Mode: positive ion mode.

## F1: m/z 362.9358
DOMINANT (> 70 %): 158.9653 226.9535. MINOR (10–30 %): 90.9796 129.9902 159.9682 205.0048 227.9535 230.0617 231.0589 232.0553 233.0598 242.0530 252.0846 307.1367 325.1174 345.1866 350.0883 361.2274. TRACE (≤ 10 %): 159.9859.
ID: Likely inorganic or metal-containing ion. A better scan would help confirm this. Confidence 0.65. Retention 12.5 min.

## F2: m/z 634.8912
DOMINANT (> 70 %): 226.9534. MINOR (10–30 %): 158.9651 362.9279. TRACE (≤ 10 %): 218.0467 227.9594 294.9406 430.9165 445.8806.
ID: Likely inorganic or metal-containing ion. Confidence 0.80. Retention 12.7 min.

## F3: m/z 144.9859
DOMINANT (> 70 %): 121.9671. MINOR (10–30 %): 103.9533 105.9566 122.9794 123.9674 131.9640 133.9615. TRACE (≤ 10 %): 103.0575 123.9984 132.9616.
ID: Likely inorganic or metal-containing ion. Confidence 0.80. Retention 12.9 min.

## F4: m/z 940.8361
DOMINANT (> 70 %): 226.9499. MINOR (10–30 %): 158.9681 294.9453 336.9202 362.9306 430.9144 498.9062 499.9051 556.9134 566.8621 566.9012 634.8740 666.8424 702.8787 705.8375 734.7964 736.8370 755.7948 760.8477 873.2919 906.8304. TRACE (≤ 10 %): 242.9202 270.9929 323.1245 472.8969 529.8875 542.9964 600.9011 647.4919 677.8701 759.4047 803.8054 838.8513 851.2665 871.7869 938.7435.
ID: Ion formula probably C60H110NO6+. Much of the strong signal is not assigned to this ion. Retention 12.9 min.

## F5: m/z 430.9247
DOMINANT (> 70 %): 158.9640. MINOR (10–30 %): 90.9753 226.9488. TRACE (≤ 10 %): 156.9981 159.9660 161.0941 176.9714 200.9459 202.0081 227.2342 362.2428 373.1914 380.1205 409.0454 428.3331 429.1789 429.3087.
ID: Likely inorganic or metal-containing ion. A better scan would help confirm this. Confidence 0.77. Retention 13.0 min.

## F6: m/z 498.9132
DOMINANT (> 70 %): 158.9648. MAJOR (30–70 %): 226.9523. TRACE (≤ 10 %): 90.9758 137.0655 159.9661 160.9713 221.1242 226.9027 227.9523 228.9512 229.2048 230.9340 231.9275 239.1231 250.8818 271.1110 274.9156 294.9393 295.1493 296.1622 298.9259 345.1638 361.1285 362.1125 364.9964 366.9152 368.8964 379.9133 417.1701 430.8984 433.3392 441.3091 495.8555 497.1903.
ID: Likely inorganic or metal-containing ion. Confidence 0.80. Retention 13.0 min.

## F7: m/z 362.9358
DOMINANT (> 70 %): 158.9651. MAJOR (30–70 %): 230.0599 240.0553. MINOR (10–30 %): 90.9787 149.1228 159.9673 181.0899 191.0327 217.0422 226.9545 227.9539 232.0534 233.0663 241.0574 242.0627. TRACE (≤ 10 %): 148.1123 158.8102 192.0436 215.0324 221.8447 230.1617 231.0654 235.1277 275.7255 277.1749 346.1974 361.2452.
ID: Likely inorganic or metal-containing ion. A better scan would help confirm this. Confidence 0.78. Retention 13.1 min.

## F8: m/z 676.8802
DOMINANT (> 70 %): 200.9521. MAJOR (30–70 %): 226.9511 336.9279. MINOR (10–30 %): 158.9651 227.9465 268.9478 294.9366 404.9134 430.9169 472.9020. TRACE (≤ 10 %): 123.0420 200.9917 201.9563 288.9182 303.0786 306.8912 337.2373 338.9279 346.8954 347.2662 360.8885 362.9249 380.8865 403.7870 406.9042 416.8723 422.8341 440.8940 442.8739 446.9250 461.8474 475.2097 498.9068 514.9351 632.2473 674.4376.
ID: Likely inorganic or metal-containing ion. A better scan would help confirm this. Confidence 0.76. Retention 13.2 min.

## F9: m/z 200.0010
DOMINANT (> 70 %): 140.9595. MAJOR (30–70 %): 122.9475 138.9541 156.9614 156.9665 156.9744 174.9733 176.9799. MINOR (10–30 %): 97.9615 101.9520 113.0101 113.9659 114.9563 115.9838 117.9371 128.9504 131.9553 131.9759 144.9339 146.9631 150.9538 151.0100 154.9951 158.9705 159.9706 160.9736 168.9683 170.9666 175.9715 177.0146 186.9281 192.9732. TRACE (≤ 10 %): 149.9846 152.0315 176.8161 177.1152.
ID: Likely inorganic or metal-containing ion. A better scan would help confirm this. Confidence 0.76. Retention 14.0 min.

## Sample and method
Organism or sample type: Acropora yongei
Acquired on: maXis
Run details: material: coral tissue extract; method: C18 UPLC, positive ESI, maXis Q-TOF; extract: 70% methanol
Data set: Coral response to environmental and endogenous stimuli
